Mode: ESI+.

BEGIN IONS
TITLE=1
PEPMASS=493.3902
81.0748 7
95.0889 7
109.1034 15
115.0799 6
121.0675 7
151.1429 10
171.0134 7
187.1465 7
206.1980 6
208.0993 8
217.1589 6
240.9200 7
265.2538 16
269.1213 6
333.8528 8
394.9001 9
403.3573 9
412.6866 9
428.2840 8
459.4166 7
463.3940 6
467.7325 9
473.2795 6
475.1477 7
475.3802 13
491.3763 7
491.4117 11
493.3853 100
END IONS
Ion formula probably C30H53O5+. Eluted at 8.1 min.

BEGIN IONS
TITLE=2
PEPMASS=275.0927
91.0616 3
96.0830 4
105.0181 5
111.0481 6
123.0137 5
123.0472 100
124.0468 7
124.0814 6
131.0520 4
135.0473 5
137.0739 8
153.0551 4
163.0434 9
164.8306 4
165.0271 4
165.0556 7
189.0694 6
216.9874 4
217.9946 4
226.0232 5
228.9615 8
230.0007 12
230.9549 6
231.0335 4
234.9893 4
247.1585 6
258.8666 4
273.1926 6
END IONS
Ion formula probably C15H15O5+. Much of the strong signal is not assigned to this ion. Eluted at 3.5 min.

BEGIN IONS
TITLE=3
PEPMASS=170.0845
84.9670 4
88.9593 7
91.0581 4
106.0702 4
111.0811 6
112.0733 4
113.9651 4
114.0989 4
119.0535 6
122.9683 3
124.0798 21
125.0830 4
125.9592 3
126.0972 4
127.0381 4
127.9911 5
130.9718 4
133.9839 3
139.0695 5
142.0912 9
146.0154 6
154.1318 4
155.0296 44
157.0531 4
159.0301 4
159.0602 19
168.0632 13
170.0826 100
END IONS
Precursor loses CH2O2 to 124.0798. Eluted at 0.6 min.

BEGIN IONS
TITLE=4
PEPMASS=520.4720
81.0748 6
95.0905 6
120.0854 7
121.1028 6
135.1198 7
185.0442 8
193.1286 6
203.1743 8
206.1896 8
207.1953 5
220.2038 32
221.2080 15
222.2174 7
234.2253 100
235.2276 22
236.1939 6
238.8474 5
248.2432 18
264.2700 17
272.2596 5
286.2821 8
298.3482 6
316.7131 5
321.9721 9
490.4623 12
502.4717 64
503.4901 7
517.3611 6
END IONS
Ion formula probably C33H62NO3+. Much of the strong signal is not assigned to this ion. Eluted at 8.9 min.

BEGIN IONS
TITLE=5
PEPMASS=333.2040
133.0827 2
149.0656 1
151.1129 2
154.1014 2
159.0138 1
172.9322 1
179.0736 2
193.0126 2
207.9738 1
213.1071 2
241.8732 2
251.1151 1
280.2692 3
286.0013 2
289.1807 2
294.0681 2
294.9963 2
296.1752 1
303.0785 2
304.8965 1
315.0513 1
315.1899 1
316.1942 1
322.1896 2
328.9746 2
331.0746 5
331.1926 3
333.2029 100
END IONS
Ion formula probably C20H29O4+. This scan alone may not settle the call. Eluted at 4.9 min.

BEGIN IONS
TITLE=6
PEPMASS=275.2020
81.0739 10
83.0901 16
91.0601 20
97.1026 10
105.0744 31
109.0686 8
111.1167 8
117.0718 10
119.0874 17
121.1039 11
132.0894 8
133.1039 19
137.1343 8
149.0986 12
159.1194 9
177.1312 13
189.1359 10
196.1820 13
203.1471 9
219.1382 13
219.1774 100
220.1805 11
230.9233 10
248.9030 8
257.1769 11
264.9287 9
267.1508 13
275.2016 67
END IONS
Ion formula probably C18H27O2+. The call may need more than this one scan. Much of the strong signal is not assigned to this ion. Eluted at 5.6 min.

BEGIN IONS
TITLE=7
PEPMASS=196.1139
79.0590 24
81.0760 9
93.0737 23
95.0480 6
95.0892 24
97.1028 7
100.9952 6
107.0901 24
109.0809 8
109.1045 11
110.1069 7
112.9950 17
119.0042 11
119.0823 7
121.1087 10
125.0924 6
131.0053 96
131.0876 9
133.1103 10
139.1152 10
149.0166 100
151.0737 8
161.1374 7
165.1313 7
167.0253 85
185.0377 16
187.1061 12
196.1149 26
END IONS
Ion formula probably C14H14N+. Possibly formed in the source. Much of the strong signal is not assigned to this ion. Eluted at 6.4 min.

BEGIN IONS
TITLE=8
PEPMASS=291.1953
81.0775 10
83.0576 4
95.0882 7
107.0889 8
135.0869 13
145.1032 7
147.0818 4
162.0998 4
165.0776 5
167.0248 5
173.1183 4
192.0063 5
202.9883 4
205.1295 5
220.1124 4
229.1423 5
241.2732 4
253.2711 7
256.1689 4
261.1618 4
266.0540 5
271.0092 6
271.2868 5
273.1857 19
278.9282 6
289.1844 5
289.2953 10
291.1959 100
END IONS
Ion formula probably C18H27O3+. Eluted at 5.3 min.

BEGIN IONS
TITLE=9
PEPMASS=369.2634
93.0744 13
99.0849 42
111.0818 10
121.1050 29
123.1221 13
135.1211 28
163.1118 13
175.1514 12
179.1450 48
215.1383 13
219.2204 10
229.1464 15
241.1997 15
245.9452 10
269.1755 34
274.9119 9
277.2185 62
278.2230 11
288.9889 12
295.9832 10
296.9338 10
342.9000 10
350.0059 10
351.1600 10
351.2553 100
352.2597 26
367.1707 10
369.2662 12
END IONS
Likely formula C21H36O5 ([M+H]+, ion C21H37O5+). Eluted at 5.5 min.

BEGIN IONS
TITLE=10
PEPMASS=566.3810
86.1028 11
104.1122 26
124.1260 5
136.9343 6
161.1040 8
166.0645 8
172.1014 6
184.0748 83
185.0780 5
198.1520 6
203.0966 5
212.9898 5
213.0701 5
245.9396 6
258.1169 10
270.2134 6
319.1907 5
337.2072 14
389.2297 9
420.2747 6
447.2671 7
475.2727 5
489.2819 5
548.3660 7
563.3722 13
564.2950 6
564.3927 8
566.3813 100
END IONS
Ion formula probably C28H57NO8P+. Confidence 0.56. Eluted at 6.7 min.
Peak assignments: 166.0645 C12H8N+; 389.2297 C16H38O8P+; 566.3813 C28H57NO8P+ (precursor)

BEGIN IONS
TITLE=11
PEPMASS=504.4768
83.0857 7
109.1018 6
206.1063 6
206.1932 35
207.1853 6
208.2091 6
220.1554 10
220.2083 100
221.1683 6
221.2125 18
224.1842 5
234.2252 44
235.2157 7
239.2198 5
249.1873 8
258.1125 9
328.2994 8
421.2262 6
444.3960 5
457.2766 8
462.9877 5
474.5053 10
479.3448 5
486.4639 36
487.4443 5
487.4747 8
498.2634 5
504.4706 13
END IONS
Precursor loses H2O to 486.4639. Eluted at 9.2 min.

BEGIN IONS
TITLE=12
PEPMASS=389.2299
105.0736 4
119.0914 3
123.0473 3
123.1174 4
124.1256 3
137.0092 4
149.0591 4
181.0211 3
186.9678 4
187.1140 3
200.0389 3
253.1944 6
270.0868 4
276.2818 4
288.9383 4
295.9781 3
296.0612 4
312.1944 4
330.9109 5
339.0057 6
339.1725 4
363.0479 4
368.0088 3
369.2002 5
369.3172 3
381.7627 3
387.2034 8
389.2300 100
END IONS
Ion formula probably C21H34NaO5+. This ion alone may not settle the call. Eluted at 5.2 min.

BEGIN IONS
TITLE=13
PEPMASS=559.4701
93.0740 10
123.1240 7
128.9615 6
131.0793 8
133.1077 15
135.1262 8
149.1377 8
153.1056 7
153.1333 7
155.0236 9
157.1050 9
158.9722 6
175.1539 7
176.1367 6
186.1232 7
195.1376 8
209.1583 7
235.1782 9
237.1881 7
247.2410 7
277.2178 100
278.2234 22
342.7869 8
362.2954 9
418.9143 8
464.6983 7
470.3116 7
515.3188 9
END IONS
Ion formula probably C36H63O4+. This scan alone may not settle the call. Confidence 0.63. Eluted at 8.6 min.
Peak assignments: 195.1376 C12H19O2+; 247.2410 C18H31+; 277.2178 C18H29O2+

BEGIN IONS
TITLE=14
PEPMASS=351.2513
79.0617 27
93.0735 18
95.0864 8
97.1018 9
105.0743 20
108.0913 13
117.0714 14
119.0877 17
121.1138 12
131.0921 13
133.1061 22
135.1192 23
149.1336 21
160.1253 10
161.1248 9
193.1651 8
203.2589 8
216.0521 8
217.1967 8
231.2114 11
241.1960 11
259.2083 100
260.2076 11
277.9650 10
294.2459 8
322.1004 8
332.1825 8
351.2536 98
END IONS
Ion formula C21H35O4+; adduct and structure open. This scan alone may not settle the call. Much of the strong signal is not assigned to this ion. Eluted at 5.1 min.

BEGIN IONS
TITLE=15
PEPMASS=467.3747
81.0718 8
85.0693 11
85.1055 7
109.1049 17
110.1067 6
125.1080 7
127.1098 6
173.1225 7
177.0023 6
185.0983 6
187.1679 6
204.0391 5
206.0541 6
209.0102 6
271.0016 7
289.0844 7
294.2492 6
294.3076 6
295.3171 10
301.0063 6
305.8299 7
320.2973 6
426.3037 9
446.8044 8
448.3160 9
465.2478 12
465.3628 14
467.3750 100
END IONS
No confident match or formula. Eluted at 8.1 min.

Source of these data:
Sample origin: Homo sapiens
Instrument: impact
Time: day 18
Clinical group: healthy
Material: feces
Method: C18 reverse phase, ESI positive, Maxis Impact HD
Extract: ethanol-water (9:1)
Project: Malawi Legume Study
Tags: Stool, metabolomics
Repository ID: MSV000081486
